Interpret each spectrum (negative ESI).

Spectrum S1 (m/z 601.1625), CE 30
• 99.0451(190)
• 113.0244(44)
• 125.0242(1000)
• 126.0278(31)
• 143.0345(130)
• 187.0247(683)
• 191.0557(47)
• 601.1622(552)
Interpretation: [M-H]- of C22H34O19; a weak lead is Ribocitrin, O=C(O)CCC(CC(=O)O)(OC1OC(CO)C(OC2OC(CO)C(O)C2OC2OC(CO)C(O)C2O)C1O)C(=O)O or something close to it. Estimated probability 0.51. RT 1.8 min.
Peaks:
- 601.1622: C22H33O19- (precursor)
- 191.0557: C7H11O6-
- 187.0247: C7H7O6-
- 143.0345: C6H7O4-
- 125.0242: C6H5O3-
- 113.0244: C5H5O3-
- 99.0451: C5H7O2-
Candidates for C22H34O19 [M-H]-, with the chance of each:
- Ribocitrin, O=C(O)CCC(CC(=O)O)(OC1OC(CO)C(OC2OC(CO)C(O)C2OC2OC(CO)C(O)C2O)C1O)C(=O)O, p=0.51
- O=C(O)CCC(CC(=O)O)(OC1OC(CO)C(OC2OC(CO)C(O)C2O)C1OC1OC(CO)C(O)C1O)C(=O)O, p=0.12
- other, p=0.37

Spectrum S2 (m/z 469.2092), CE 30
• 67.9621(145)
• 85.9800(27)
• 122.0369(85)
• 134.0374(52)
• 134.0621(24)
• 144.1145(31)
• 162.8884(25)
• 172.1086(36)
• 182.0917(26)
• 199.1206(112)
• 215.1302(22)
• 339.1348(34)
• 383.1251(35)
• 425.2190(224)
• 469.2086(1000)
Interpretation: Neutral losses: CO2 to 425.2190. RT 4.2 min.

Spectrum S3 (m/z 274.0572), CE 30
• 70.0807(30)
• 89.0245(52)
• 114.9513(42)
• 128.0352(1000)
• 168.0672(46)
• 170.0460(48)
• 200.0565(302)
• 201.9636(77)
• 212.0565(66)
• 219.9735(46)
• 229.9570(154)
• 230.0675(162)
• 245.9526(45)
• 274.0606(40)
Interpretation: Tentative composition C10H12NO8-. Class: Carboxylic acids and derivatives. Estimated probability 0.86. RT 1.3 min.
Peaks:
- 230.0675: C9H12NO6-
- 212.0565: C9H10NO5-
- 200.0565: C8H10NO5-
- 170.0460: C7H8NO4-
- 168.0672: C8H10NO3-
- 128.0352: C5H6NO3-
- 89.0245: C3H5O3-

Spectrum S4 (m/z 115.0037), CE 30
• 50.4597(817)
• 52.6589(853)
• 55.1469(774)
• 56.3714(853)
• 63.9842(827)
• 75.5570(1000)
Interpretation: The ion is C4H3O4-. This scan alone may not settle the call. Some main peaks are unassigned, so the spectrum may be mixed. RT 1.5 min.

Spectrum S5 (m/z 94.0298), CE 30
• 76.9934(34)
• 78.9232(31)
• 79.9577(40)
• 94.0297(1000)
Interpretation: Tentative composition C5H4NO-. RT 0.9 min.

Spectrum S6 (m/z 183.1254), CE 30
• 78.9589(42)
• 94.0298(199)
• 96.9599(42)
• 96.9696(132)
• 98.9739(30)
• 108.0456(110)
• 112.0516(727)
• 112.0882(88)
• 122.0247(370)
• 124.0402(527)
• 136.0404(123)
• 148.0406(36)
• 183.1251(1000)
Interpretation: No annotation. RT 0.8 min.

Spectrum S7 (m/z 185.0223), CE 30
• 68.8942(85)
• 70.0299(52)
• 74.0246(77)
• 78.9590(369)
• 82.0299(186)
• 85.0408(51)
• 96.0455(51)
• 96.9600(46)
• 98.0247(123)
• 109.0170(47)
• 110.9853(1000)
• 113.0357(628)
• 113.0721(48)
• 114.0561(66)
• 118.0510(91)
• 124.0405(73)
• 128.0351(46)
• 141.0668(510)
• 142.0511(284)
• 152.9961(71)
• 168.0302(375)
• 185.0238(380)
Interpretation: The ion is C4H10O6P-. RT 0.8 min.

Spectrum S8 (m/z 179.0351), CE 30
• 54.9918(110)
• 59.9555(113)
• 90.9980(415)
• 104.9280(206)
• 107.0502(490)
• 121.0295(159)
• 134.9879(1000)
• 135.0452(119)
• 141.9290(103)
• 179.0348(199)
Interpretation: C9H7O4-; most likely C9H8O4 as [M-H]-. No structure assigned. Some main peaks are unassigned, so the spectrum may be mixed. RT 3.2 min.

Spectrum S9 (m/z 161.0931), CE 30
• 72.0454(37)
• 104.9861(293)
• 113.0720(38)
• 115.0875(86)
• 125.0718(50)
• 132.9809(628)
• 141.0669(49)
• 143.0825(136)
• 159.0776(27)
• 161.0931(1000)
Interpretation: The ion is C6H13N2O3-. The spectrum may be mixed. RT 0.7 min.

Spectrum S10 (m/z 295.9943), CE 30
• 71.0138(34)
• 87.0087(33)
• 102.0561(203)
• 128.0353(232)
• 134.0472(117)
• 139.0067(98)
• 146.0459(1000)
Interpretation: Unknown. RT 0.8 min.

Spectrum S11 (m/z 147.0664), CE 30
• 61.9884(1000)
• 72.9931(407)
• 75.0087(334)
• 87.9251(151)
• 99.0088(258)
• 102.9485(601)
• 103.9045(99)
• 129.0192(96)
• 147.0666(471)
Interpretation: Tentative composition C6H11O4-. Some main peaks are unassigned, so the spectrum may be mixed. The spectrum may be mixed. RT 2.5 min.

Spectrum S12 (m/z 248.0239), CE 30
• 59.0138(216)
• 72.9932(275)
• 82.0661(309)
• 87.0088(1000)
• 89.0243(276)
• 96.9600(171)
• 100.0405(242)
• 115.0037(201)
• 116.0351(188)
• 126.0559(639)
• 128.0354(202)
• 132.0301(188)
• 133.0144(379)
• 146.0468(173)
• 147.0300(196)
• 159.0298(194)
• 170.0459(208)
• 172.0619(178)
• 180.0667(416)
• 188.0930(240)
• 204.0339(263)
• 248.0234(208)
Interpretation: Tentative composition C8H10NO6S-. This scan alone may not settle the call. Estimated probability 0.78. The spectrum may be mixed. RT 0.9 min.
Peaks:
- 248.0234: C8H10NO6S- (precursor)
- 204.0339: C7H10NO4S-
- 172.0619: C7H10NO4-
- 170.0459: C7H8NO4-
- 159.0298: C6H7O5-
- 147.0300: C5H7O5-
- 133.0144: C4H5O5-
- 132.0301: C4H6NO4-
- 128.0354: C5H6NO3-
- 126.0559: C6H8NO2-
- 116.0351: C4H6NO3-
- 115.0037: C4H3O4-
- 100.0405: C4H6NO2-
- 96.9600: HO4S-
- 89.0243: C3H5O3-
- 87.0088: C3H3O3-
- 82.0661: C5H8N-
- 72.9932: C2HO3-
- 59.0138: C2H3O2-

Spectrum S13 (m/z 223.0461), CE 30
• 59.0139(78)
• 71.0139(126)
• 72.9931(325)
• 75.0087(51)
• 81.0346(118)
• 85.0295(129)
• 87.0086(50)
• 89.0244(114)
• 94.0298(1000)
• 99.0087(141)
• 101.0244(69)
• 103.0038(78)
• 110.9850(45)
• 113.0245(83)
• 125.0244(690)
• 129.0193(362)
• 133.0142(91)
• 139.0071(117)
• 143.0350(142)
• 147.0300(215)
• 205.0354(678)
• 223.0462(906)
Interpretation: The ion is C7H11O8-. Estimated probability 1.00. RT 0.8 min.
Peaks:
- 223.0462: C7H11O8- (precursor)
- 205.0354: C7H9O7-
- 147.0300: C5H7O5-
- 143.0350: C6H7O4-
- 133.0142: C4H5O5-
- 129.0193: C5H5O4-
- 125.0244: C6H5O3-
- 113.0245: C5H5O3-
- 103.0038: C3H3O4-
- 101.0244: C4H5O3-
- 99.0087: C4H3O3-
- 89.0244: C3H5O3-
- 87.0086: C3H3O3-
- 85.0295: C4H5O2-
- 81.0346: C5H5O-
- 75.0087: C2H3O3-
- 72.9931: C2HO3-
- 71.0139: C3H3O2-
- 59.0139: C2H3O2-

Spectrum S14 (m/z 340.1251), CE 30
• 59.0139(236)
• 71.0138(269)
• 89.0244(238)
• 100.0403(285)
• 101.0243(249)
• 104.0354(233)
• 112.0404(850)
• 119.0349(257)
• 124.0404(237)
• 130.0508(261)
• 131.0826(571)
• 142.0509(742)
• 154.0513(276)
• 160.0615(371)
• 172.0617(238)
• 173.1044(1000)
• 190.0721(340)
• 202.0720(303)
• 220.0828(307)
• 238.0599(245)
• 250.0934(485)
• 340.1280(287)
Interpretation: C12H22NO10-; most likely C12H23NO10 as [M-H]-. No structure assigned. Estimated probability 0.97. RT 0.7 min.
Peaks:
- 340.1280: C12H22NO10- (precursor)
- 250.0934: C9H16NO7-
- 220.0828: C8H14NO6-
- 202.0720: C8H12NO5-
- 190.0721: C7H12NO5-
- 172.0617: C7H10NO4-
- 160.0615: C6H10NO4-
- 154.0513: C7H8NO3-
- 142.0509: C6H8NO3-
- 130.0508: C5H8NO3-
- 124.0404: C6H6NO2-
- 119.0349: C4H7O4-
- 112.0404: C5H6NO2-
- 104.0354: C3H6NO3-
- 101.0243: C4H5O3-
- 100.0403: C4H6NO2-
- 89.0244: C3H5O3-
- 71.0138: C3H3O2-
- 59.0139: C2H3O2-
Candidates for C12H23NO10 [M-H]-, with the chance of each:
- NC1C(C(=O)C(O)C(O)C(O)C(O)CO)OC(CO)C(O)C1O, p=0.07
- NC1C(O)C(O)C(CO)OC1C1(O)OC(CO)C(O)C(O)C1O, p=0.06
- O=C(CNC1C(O)OC(CO)C(O)C1O)C(O)C(O)C(O)CO, p=0.05
- NC(C=O)(C(O)C(O)C(O)CO)C1OC(CO)C(O)C(O)C1O, p=0.04
- NC1(O)C(O)C(O)C(CO)OC1C1OC(CO)C(O)C(O)C1O, p=0.03
- other, p=0.75

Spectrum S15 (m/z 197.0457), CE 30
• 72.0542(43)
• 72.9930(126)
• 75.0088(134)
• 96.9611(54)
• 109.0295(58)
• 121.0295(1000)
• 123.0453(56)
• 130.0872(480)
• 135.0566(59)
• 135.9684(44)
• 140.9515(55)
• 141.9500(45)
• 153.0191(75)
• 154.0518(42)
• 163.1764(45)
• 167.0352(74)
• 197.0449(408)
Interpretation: C9H9O5-; most likely C9H10O5 as [M-H]-. No structure assigned. Estimated probability 0.86. RT 1.7 min.
Peaks:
- 197.0449: C9H9O5- (precursor)
- 167.0352: C8H7O4-
- 153.0191: C7H5O4-
- 123.0453: C7H7O2-
- 121.0295: C7H5O2-
- 109.0295: C6H5O2-
- 75.0088: C2H3O3-
- 72.9930: C2HO3-
Candidates, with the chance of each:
- 4-hydroxyphenylacetic acid, O=C(O)Cc1ccc(O)cc1 as [M+HCOO]-, p=0.13
- COC12OC1(O)C=C(CO)C=C2C=O as [M-H]-, p=0.06
- other, p=0.81

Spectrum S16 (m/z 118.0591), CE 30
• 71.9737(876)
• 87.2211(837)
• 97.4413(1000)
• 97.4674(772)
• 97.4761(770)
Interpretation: The ion is C5H9O3-. What was isolated is the M+1 isotope of that ion. RT 4.2 min.

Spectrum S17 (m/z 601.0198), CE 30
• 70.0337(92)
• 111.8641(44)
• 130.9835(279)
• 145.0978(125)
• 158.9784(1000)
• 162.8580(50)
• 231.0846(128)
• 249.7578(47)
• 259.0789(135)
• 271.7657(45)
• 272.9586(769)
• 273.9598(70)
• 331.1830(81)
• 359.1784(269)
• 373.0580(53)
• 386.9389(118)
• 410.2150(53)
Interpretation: Reads as inorganic or metal-containing ion. Estimated probability 0.80. RT 0.7 min.

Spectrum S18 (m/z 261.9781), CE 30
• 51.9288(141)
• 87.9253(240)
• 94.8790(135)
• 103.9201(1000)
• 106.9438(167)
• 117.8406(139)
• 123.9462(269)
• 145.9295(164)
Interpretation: Reads as inorganic or metal-containing ion. Estimated probability 0.65. RT 4.2 min.

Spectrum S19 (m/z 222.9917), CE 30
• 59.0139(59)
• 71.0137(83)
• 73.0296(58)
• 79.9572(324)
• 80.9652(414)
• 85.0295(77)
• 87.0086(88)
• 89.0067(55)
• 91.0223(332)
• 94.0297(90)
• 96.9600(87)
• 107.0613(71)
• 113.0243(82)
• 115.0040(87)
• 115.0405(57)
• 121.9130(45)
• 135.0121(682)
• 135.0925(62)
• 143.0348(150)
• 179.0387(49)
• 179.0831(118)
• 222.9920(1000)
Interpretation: Tentative composition C6H7O7S-. Estimated probability 0.79. RT 1.3 min.
Peaks:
- 222.9920: C6H7O7S- (precursor)
- 143.0348: C6H7O4-
- 135.0121: C4H7O3S-
- 115.0405: C5H7O3-
- 115.0040: C4H3O4-
- 113.0243: C5H5O3-
- 96.9600: HO4S-
- 91.0223: C3H7OS-
- 89.0067: C3H5OS-
- 87.0086: C3H3O3-
- 85.0295: C4H5O2-
- 80.9652: HO3S-
- 73.0296: C3H5O2-
- 71.0137: C3H3O2-
- 59.0139: C2H3O2-

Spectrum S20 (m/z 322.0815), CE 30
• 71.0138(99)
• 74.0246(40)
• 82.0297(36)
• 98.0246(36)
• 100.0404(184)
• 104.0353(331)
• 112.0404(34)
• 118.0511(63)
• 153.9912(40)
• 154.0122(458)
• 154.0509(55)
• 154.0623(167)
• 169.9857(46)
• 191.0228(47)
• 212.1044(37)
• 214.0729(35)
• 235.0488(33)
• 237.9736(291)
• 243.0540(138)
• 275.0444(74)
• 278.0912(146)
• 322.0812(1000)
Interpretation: Neutral losses: CO2 to 278.0912. RT 0.8 min.

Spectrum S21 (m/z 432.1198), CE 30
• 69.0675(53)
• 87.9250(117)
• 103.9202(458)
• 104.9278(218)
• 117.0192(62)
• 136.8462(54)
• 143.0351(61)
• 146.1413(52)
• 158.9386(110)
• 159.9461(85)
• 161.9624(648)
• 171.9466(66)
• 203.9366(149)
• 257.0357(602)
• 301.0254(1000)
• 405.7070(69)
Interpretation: Unknown. RT 1.5 min.

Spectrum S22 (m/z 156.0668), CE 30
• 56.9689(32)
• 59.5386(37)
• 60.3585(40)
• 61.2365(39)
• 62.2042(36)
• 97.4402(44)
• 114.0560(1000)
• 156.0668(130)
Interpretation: The ion is C7H10NO3-. May be an in-source fragment. Estimated probability 0.98. RT 2.5 min.
Peaks:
- 156.0668: C7H10NO3- (precursor)
- 114.0560: C5H8NO2-

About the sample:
Acquired on: Thermo Scientific Q Exactive Plus
MassIVE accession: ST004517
